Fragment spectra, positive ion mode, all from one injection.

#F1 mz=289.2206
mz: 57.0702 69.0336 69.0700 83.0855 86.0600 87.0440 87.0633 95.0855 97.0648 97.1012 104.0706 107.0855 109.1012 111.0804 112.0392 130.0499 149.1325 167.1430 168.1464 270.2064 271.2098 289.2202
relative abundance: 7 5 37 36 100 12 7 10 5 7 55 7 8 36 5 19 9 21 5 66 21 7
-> Low-mass fragments fit 87.0440 C4H7O2+, 86.0600 C4H8NO+, 83.0855 C6H11+, 69.0700 C5H9+, 57.0702 C4H9+. RT = 4.6 min

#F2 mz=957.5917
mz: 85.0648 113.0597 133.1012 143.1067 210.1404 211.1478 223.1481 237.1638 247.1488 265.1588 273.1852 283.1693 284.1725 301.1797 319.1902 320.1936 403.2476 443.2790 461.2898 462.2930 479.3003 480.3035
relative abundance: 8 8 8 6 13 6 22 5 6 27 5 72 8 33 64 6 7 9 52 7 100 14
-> Tentative composition C54H85O14+. This ion alone may not settle the call. RT = 4.6 min

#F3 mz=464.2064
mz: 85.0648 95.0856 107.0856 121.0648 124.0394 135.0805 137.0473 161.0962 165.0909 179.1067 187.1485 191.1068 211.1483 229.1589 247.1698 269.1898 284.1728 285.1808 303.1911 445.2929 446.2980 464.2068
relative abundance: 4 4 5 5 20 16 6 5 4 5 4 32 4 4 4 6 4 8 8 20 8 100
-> Low-mass fragments fit 135.0805 C9H11O+, 124.0394 C6H6NO2+, 121.0648 C8H9O+, 107.0856 C8H11+, 85.0648 C5H9O+. RT = 4.6 min

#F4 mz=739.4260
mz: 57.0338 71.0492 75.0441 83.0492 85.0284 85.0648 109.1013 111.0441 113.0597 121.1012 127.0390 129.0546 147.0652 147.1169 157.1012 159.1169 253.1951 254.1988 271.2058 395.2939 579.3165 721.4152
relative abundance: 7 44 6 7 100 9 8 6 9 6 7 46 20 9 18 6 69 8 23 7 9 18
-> Neutral losses: H2O to 721.4152. Fragments: 253.1951 C19H25+, 129.0546 C6H9O3+, 85.0284 C4H5O2+. Tentatively CC1OC(OC2C(OC3CCC4(C)C(=CCC5C4CCC4(C)C5CC5OC6(CCC(CO)CO6)C(C)C54)C3)OC(CO)C(O)C2O)C(O)C(O)C1O or a related isomer (C39H62O13, [M+H]+). Class: Steroids and steroid derivatives. RT = 4.6 min

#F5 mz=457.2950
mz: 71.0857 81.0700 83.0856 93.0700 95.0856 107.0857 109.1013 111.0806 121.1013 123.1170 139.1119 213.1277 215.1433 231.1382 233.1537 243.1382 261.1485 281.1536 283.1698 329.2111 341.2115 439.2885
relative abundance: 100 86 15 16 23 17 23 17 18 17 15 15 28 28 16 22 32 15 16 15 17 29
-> Formula candidates: C28H41O5+ (score 0.88, explains 95%). If C28H41O5+: main product ions: 261.1485 C16H21O3+, 215.1433 C15H19O+, 81.0700 C6H9+, 71.0857 C5H11+. RT = 4.7 min

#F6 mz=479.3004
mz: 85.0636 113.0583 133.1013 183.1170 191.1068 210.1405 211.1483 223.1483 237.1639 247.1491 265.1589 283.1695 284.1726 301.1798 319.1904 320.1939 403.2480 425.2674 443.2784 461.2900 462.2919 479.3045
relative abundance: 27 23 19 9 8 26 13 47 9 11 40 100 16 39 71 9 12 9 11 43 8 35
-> Neutral losses: H2O to 461.2900, 2 H2O to 443.2784. Likely formula C27H42O7 ([M+H]+, ion C27H43O7+). Class: Steroids and steroid derivatives. RT = 4.7 min

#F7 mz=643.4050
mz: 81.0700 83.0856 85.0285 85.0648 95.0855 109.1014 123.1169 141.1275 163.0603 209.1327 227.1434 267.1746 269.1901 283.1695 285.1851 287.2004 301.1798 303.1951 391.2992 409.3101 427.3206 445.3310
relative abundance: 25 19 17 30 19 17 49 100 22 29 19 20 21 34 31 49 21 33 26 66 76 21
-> Low-mass fragments fit 163.0603 C6H11O5+, 141.1275 C9H17O+, 95.0855 C7H11+, 85.0648 C5H9O+, 81.0700 C6H9+. Possible markers: 163.0603 (hexose oxonium). RT = 4.7 min

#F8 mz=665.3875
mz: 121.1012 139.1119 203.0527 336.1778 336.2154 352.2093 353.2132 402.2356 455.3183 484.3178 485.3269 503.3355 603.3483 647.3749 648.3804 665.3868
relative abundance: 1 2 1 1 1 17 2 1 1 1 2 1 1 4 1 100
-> Tentative composition C36H57O11+. A better scan would help confirm this. RT = 4.7 min

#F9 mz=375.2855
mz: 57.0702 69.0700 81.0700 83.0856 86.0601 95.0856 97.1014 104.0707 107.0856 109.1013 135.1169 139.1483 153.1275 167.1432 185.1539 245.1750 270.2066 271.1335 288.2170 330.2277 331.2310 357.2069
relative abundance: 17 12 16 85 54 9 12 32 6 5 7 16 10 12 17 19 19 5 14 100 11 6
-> Neutral losses: C2H7N to 330.2277. Assigned ions: 330.2277 C17H32NO5+, 83.0856 C6H11+. Tentative composition C19H39N2O5+. RT = 4.7 min

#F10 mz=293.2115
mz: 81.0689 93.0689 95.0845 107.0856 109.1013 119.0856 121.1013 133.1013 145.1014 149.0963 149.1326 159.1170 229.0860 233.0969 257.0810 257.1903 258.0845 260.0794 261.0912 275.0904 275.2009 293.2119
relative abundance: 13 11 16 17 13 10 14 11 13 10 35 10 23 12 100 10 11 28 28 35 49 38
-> Neutral losses: H2O to 275.2009, 2 H2O to 257.1903. Ion formula C18H29O3+; adduct and structure open. A better scan would help confirm this. RT = 4.7 min

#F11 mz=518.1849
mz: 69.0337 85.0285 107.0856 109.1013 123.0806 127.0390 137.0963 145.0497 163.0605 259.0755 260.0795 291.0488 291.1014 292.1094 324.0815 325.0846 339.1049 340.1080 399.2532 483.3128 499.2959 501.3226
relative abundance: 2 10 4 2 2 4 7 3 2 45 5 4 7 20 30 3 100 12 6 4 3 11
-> Low-mass fragments fit 137.0963 C9H13O+, 85.0285 C4H5O2+. RT = 4.7 min

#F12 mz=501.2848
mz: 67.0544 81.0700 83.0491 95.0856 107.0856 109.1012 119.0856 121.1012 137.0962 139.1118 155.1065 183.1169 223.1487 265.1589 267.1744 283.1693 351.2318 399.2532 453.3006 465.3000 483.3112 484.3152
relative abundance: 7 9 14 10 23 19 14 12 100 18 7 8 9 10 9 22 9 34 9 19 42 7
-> Assigned ions: 399.2532 C25H35O4+, 283.1693 C19H23O2+, 137.0962 C9H13O+, 107.0856 C8H11+. Tentative composition C29H41O7+. RT = 4.8 min

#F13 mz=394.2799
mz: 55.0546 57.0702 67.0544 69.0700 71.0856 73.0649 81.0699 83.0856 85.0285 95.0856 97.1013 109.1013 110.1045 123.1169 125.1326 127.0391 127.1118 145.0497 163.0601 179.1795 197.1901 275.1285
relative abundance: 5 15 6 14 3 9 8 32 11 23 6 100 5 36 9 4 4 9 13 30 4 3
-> Peaks explained: 179.1795 C13H23+, 109.1013 C8H13+, 95.0856 C7H11+, 83.0856 C6H11+. Likely formula C19H36O7 ([M+NH4]+, ion C19H40NO7+). RT = 4.8 min

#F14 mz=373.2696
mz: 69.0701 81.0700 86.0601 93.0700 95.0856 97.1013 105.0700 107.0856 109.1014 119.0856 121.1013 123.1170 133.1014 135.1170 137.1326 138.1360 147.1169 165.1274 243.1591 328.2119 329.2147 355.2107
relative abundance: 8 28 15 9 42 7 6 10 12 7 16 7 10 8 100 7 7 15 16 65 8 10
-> Neutral losses: C2H7N to 328.2119. Formula candidates: C19H37N2O5+ (score 0.59, explains 89%). If right, neutral C19H36N2O5, [M+H]+. If C19H37N2O5+: fragment formulas: 328.2119 C17H30NO5+, 137.1326 C10H17+. RT = 4.8 min

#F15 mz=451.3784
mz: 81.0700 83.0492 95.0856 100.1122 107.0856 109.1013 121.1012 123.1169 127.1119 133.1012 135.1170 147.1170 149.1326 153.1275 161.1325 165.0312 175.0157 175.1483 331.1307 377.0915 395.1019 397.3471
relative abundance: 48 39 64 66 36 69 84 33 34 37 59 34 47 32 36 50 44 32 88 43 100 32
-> Neutral losses: 3 H2O to 397.3471. Assigned ions: 135.1170 C10H15+, 109.1013 C8H13+, 95.0856 C7H11+. Tentative composition C28H51O4+. RT = 4.8 min

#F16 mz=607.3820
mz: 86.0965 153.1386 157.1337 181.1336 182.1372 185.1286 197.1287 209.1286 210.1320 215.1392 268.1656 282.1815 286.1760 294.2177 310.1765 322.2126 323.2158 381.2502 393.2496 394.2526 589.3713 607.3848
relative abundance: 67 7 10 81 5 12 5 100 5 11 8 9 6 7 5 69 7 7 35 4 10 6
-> Neutral losses: H2O to 589.3713. Fragments: 322.2126 C17H28N3O3+, 209.1286 C11H17N2O2+, 181.1336 C10H17N2O+, 86.0965 C5H12N+. Tentative composition C30H51N6O7+. RT = 4.8 min.
Structure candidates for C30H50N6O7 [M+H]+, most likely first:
- 10% fusahexin, CC(C)CC1NC(=O)C(C)NC(=O)C(CC(C)C)NC(=O)C(CC(C)C)NC(=O)C2CCC3OC(C)C(NC1=O)C(=O)N32
- 7% CCC(C)C1NC(=O)C2CC=CN2C(=O)C(C(C)O)NC(=O)C(CC(C)C)NC(=O)C(C)NC(=O)C(CC(C)C)NC1=O (in silico)
- 83% not listed

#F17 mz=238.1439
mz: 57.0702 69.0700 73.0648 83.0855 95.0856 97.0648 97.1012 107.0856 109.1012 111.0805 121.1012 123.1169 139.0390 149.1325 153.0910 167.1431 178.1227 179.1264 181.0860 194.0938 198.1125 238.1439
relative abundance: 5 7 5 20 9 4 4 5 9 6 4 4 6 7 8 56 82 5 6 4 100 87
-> Neutral losses: C2H4O2 to 178.1227. Fragment formulas: 198.1125 C10H16NO3+, 178.1227 C11H16NO+. Tentative composition C13H20NO3+. RT = 4.8 min

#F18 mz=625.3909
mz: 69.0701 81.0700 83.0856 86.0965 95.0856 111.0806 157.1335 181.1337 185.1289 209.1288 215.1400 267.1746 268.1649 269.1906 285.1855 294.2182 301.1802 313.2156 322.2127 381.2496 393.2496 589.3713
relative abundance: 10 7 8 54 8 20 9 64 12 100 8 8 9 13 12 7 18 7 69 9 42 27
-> Neutral losses: 2 H2O to 589.3713. Main product ions: 322.2127 C17H28N3O3+, 209.1288 C11H17N2O2+, 181.1337 C10H17N2O+, 86.0965 C5H12N+. Tentative composition C30H53N6O8+. RT = 4.8 min

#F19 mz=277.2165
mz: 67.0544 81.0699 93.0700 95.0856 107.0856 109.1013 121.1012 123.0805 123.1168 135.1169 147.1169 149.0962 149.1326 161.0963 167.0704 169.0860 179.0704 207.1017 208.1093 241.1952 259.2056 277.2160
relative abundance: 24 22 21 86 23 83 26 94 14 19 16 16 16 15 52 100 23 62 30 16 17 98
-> Neutral losses: H2O to 259.2056, 2 H2O to 241.1952. Ion formula C18H29O2+; adduct and structure open. RT = 4.8 min

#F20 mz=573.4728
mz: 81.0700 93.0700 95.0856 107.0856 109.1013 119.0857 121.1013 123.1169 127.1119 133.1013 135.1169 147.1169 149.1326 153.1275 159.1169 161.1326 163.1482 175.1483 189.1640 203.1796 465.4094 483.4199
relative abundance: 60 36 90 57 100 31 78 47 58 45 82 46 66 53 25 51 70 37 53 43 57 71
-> Formula candidates: C33H65O7+ (score 0.80, explains 95%). If right, neutral C33H64O7, [M+H]+. If C33H65O7+: main product ions: 135.1169 C10H15+, 109.1013 C8H13+, 95.0856 C7H11+. RT = 4.9 min

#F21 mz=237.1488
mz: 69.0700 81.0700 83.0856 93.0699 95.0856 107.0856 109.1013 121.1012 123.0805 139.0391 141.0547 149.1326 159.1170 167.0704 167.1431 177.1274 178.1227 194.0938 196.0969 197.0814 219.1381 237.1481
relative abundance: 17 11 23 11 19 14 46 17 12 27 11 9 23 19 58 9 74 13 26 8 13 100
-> Neutral losses: H2O to 219.1381, C2H4O2 to 177.1274. Peaks explained: 167.1431 C11H19O+, 159.1170 C12H15+, 139.0391 C7H7O3+, 109.1013 C8H13+, 95.0856 C7H11+, 83.0856 C6H11+. Ion formula C14H21O3+; adduct and structure open. RT = 4.9 min

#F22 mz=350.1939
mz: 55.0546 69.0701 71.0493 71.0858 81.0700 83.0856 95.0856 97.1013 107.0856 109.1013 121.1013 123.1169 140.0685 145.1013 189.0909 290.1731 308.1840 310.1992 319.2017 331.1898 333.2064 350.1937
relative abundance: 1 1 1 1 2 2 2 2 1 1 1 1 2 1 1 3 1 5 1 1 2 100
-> Neutral losses: C2H2O to 308.1840, C2H4O2 to 290.1731. Tentative composition C17H29NNaO5+. RT = 4.9 min

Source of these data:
Sample origin: Alternaria
Acquired on: Q Exactive
Sample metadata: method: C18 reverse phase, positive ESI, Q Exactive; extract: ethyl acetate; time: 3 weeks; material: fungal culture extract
Data set: Chemical and Genetic Fungal Diversity
Tags: LCMS, ALTERNARIA
